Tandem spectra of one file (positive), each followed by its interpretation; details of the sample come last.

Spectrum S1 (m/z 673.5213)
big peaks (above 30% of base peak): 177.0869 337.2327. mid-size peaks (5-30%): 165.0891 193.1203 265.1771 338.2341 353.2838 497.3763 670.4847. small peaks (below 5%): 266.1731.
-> Tentative formulas, best first: C35H75N2NaO6P+, score 0.09. Eluted at 9.7 min.

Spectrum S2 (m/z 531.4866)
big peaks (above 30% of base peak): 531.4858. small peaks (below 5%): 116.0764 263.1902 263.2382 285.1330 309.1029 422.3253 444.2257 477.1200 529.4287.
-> The ion is C32H64N2NaO2+. This ion alone may not settle the call. Eluted at 9.7 min.

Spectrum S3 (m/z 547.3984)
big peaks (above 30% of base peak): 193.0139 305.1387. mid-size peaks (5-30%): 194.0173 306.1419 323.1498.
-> Ion C33H55O6+, likely [M+H]+ of C33H54O6; structure open. Likely class: Benzene and substituted derivatives. Confidence 0.98. Eluted at 9.8 min.
Chance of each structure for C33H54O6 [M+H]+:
- Tris(2-ethylhexyl)trimellitate, CCCCC(CC)COC(=O)c1ccc(C(=O)OCC(CC)CCCC)c(C(=O)OCC(CC)CCCC)c1, p=27%
- trioctyl benzene-1,2,4-tricarboxylate, CCCCCCCCOC(=O)c1ccc(C(=O)OCCCCCCCC)c(C(=O)OCCCCCCCC)c1, p=19%
- tris(6-methylheptyl) benzene-1,2,4-tricarboxylate, CC(C)CCCCCOC(=O)c1ccc(C(=O)OCCCCCC(C)C)c(C(=O)OCCCCCC(C)C)c1, p=5%
- trioctan-2-yl benzene-1,2,4-tricarboxylate, CCCCCCC(C)OC(=O)c1ccc(C(=O)OC(C)CCCCCC)c(C(=O)OC(C)CCCCCC)c1, p=4%
- not listed, p=45%

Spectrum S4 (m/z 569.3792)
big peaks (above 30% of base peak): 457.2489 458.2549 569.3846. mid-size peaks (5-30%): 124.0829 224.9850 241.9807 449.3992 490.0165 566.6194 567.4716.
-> The ion is C33H54NaO6+. This ion alone may not settle the call. Much of the strong signal is not assigned to this ion. Eluted at 9.8 min.

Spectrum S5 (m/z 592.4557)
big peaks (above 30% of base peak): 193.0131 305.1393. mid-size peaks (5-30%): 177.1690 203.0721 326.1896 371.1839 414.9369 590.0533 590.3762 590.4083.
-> Tentative composition C35H62NO6+. Much of the strong signal is not assigned to this ion. Eluted at 9.9 min.

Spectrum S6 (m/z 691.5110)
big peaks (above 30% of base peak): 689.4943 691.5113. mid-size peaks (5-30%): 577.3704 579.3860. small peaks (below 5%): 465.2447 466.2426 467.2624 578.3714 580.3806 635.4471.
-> Tentative formulas, best first: C39H72NaO8+, score 0.14. Eluted at 10.0 min.

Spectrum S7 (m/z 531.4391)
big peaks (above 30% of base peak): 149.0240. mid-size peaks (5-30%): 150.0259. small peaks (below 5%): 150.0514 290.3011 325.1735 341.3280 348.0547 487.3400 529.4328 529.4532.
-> Tentative composition C34H59O4+. Confidence 0.69. Eluted at 10.2 min.

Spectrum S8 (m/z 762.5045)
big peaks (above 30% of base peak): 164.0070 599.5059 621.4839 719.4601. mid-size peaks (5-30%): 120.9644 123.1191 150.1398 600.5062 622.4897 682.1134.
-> Ion C41H74NNaO8P+, likely [M+Na]+ of C41H74NO8P; structure open. Likely class: Glycerophospholipids. Confidence 0.74. Eluted at 10.3 min.

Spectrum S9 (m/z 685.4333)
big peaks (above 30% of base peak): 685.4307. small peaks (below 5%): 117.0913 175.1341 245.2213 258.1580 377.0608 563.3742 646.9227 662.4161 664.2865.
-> The ion is C42H63NaO4P+. This ion alone may not settle the call. Eluted at 10.5 min.

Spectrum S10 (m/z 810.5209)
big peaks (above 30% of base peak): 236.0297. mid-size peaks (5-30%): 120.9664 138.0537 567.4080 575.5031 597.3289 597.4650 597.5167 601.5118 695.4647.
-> Fragment formulas: 236.0297 C5H12NNaO6P+, 138.0537 C5H9NNaO2+. Probably PS 36:2, C42H78NO10P, as [M+Na]+. Confidence 0.90. Eluted at 10.5 min.

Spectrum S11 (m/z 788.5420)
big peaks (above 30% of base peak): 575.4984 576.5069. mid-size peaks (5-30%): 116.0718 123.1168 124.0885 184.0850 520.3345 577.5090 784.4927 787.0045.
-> Tentative composition C42H79NO10P+. Eluted at 10.6 min.

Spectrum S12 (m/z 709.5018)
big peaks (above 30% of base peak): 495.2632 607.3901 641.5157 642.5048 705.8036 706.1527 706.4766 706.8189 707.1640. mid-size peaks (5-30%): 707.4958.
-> Tentative composition C37H74O10P+. This ion alone may not settle the call. Much of the strong signal is not assigned to this ion. Eluted at 10.7 min.

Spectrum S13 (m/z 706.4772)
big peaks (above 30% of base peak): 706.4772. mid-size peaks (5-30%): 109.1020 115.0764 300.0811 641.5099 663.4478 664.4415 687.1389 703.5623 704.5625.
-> By mass alone: 115.0764 C6H11O2+, 109.1020 C8H13+. Eluted at 10.7 min.

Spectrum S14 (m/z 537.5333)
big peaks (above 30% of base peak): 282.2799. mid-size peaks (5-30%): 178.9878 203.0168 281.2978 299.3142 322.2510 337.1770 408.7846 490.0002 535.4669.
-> Tentative composition C34H69N2O2+. Confidence 0.61. Eluted at 10.9 min.
Chance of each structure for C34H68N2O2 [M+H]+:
- N-[2-(hexadecanoylamino)ethyl]hexadecanamide, CCCCCCCCCCCCCCCC(=O)NCCNC(=O)CCCCCCCCCCCCCCC, p=37%
- not listed, p=63%

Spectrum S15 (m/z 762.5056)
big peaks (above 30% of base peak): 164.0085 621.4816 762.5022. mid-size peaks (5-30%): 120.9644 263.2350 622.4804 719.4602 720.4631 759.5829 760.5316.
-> Fragment formulas: 720.4631 C38H68NNaO8P+, 719.4602 C39H69NaO8P+, 164.0085 C2H8NNaO4P+. Tentative composition C41H74NNaO8P+. Likely class: Glycerophospholipids. Confidence 0.74. Eluted at 10.9 min.

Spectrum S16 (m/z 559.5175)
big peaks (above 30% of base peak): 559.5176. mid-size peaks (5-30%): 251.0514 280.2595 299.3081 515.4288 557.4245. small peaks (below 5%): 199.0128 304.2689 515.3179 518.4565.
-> Tentative composition C34H68N2NaO2+. This ion alone may not settle the call. Eluted at 11.0 min.

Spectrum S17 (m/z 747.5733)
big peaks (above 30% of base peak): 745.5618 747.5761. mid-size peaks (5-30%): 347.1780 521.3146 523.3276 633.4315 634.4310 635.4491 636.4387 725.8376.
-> Tentative formulas, best first: C45H79O8+, score 0.14; C52H75O3+, score 0.11. Eluted at 11.2 min.

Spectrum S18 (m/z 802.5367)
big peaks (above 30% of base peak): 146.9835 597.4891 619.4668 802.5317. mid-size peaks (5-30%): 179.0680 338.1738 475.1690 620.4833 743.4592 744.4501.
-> Assigned ions: 743.4592 C41H69NaO8P+, 179.0680 C8H12NaO3+, 146.9835 C4H4O4P+. Tentative composition C44H78NNaO8P+. Confidence 0.64. Eluted at 11.2 min.

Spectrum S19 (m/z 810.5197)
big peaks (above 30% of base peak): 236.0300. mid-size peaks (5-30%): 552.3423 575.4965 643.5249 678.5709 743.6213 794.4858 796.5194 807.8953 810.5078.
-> Ion C42H78NNaO10P+, likely [M+Na]+ of C42H78NO10P; structure open. Likely class: Glycerophospholipids. This scan alone may not settle the call. Confidence 0.84. Eluted at 11.2 min.

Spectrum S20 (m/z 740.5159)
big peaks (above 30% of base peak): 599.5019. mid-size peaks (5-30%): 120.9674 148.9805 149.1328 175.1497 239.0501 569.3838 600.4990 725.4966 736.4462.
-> Main product ions: 600.4990 C38H66NO4+, 599.5019 C39H67O4+, 149.1328 C11H17+, 120.9674 C2H2O4P+. Tentative composition C41H75NO8P+. Confidence 0.57. Eluted at 11.3 min.

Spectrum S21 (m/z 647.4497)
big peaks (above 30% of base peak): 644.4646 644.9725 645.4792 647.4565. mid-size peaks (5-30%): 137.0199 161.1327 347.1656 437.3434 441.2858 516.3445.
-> By mass alone: 161.1327 C12H17+. Eluted at 11.7 min.

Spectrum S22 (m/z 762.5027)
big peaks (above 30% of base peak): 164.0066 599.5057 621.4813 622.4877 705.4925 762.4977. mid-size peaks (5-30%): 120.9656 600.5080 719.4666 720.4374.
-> Tentative composition C43H73NO8P+. This scan alone may not settle the call. Eluted at 12.1 min.

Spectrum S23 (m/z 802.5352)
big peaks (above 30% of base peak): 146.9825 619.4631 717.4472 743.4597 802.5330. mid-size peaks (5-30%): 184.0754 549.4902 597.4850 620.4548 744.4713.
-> Peaks explained: 743.4597 C43H68O8P+, 717.4472 C41H66O8P+, 184.0754 C12H10NO+. Tentative composition C46H77NO8P+. Likely class: Glycerophospholipids. Confidence 0.74. Eluted at 12.2 min.

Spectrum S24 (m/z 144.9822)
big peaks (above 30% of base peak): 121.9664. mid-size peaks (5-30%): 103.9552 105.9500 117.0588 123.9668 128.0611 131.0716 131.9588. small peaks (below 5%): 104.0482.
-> Reads as inorganic or metal-containing ion. Confidence 0.80. Eluted at 12.2 min.

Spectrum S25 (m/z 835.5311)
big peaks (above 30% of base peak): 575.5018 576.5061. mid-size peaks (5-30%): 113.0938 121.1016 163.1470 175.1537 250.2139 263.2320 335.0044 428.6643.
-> Ion C43H80O13P+, likely [M+H]+ of C43H79O13P; structure open. Likely class: Glycerophospholipids. Confidence 0.74. Eluted at 12.3 min.

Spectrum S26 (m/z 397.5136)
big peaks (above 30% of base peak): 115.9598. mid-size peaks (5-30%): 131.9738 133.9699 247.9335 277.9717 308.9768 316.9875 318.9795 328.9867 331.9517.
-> Reads as inorganic or metal-containing ion. This scan alone may not settle the call. Confidence 0.60. Eluted at 12.8 min.

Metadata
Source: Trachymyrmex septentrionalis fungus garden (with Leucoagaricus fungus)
MS platform: maXis
Latitude and longitude as deposited: 33.08 N, 81.77 W
Method: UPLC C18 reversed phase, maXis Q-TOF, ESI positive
Health: healthy
Extract: dichloromethane-methanol 2:1
Material: fungus garden
Setting: Georgia (colony collection site)
Data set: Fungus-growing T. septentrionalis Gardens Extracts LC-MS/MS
